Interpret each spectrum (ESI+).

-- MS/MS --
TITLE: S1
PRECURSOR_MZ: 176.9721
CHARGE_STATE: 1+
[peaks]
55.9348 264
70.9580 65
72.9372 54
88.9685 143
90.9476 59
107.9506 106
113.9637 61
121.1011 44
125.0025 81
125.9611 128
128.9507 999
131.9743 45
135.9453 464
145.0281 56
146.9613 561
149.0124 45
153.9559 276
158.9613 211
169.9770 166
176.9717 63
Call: Likely inorganic or metal-containing ion. (p = 0.80). RT = 1.8 min

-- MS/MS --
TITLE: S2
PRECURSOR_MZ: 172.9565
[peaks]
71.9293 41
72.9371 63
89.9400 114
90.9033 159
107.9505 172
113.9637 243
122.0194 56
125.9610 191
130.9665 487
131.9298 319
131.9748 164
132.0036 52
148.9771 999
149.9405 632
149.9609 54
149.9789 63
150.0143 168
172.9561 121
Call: Likely inorganic or metal-containing ion. (p = 0.80). RT = 1.8 min

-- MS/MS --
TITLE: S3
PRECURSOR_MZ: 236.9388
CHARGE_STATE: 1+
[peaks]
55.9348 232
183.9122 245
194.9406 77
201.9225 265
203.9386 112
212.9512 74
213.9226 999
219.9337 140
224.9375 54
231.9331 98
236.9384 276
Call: Likely inorganic or metal-containing ion. (p = 0.80). RT = 1.9 min

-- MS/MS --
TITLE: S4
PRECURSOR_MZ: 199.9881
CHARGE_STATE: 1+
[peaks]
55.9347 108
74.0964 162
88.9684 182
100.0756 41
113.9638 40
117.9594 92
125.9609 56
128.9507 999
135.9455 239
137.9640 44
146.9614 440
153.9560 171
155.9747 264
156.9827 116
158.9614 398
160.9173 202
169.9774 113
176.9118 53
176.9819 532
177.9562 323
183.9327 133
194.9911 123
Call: Likely inorganic or metal-containing ion. (p = 0.80). RT = 1.9 min

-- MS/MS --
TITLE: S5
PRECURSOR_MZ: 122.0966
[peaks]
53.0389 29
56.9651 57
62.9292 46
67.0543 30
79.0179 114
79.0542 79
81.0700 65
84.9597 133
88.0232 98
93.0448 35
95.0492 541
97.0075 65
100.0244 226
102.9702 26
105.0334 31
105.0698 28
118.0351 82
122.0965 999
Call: Ion formula probably C8H12N+. May be an in-source fragment. RT = 1.9 min

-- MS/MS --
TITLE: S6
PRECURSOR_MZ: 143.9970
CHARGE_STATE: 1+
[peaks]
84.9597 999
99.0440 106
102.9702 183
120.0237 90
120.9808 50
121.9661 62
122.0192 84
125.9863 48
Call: Likely inorganic or metal-containing ion. A better scan would help confirm this. (p = 0.78). RT = 2.0 min

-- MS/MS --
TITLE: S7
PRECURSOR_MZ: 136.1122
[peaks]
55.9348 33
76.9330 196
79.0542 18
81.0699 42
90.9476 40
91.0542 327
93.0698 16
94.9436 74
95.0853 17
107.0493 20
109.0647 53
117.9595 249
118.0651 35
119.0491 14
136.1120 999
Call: Ion formula C9H14N+; adduct and structure open. RT = 2.0 min

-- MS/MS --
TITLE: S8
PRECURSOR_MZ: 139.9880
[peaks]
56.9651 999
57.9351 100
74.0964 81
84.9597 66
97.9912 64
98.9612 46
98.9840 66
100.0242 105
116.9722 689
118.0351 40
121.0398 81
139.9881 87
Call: Likely inorganic or metal-containing ion. (p = 0.80). RT = 2.0 min

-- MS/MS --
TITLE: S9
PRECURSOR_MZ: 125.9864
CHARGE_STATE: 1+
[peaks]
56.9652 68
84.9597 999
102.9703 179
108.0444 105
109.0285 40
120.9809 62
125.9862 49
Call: Likely calcium adduct ion: CaC3H4NO2+. (p = 0.65). RT = 2.1 min

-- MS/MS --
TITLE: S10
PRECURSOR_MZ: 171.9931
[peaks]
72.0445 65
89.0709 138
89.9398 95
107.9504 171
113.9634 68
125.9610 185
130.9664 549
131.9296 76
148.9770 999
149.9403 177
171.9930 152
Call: Likely inorganic or metal-containing ion. (p = 0.80). RT = 2.2 min

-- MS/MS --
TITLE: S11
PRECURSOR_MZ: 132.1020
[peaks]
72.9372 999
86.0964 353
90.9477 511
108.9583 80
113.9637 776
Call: C6H14NO2+; most likely C6H13NO2 as [M+H]+. No structure assigned. Some main peaks are unassigned, so the spectrum may be mixed. RT = 2.2 min

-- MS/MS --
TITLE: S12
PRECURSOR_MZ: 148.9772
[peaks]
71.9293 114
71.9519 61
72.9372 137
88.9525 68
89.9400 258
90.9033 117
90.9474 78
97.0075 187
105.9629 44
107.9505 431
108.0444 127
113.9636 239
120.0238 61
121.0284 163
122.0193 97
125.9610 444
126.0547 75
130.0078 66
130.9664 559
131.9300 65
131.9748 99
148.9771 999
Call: Likely inorganic or metal-containing ion. (p = 0.80). RT = 2.2 min

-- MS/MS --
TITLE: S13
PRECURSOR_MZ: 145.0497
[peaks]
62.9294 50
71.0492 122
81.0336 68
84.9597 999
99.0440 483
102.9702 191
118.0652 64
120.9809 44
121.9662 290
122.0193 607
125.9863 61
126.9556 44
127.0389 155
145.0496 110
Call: Ion formula probably C6H9O4+. Some main peaks are unassigned, so the spectrum may be mixed. RT = 2.2 min

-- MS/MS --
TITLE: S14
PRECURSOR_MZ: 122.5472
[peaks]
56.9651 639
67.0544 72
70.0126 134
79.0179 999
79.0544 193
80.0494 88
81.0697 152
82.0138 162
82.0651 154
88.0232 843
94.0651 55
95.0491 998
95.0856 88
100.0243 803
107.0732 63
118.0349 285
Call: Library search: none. No confident formula. RT = 2.2 min

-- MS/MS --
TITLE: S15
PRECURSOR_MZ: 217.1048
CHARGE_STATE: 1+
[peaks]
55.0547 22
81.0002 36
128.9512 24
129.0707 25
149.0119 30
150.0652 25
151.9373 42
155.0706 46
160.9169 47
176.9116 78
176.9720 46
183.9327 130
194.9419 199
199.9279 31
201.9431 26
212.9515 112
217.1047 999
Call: Ion formula probably C8H18NaO5+. This ion alone may not settle the call. RT = 2.3 min

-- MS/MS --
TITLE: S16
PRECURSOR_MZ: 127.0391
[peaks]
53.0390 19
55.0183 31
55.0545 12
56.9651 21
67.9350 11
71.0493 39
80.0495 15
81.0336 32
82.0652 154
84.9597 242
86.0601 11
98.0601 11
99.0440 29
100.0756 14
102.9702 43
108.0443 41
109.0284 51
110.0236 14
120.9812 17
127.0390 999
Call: Ion formula probably C6H7O3+. A better scan would help confirm this. RT = 2.3 min

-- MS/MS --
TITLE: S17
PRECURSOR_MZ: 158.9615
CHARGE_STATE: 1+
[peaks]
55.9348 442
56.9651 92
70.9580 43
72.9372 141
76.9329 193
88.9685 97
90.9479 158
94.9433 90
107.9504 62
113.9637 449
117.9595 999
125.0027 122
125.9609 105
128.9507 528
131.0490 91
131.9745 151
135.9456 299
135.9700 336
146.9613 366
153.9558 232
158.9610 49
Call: Likely inorganic or metal-containing ion. (p = 0.80). RT = 2.3 min

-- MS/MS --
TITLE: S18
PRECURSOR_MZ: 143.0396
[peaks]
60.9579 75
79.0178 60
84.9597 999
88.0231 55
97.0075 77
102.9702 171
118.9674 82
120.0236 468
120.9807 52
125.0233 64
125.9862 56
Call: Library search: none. No confident formula. RT = 2.3 min

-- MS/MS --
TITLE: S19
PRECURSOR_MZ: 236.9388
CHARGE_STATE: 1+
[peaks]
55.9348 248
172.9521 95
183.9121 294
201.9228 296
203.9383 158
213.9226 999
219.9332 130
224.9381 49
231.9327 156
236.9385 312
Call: Likely inorganic or metal-containing ion. (p = 0.80). RT = 2.3 min

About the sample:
Instrument: Q Exactive
Study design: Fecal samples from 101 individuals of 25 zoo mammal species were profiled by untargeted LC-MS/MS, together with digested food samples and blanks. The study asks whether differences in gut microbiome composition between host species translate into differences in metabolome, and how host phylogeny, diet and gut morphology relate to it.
Method: LC-MS/MS, Q Exactive, DDA
Run type: blank
Study: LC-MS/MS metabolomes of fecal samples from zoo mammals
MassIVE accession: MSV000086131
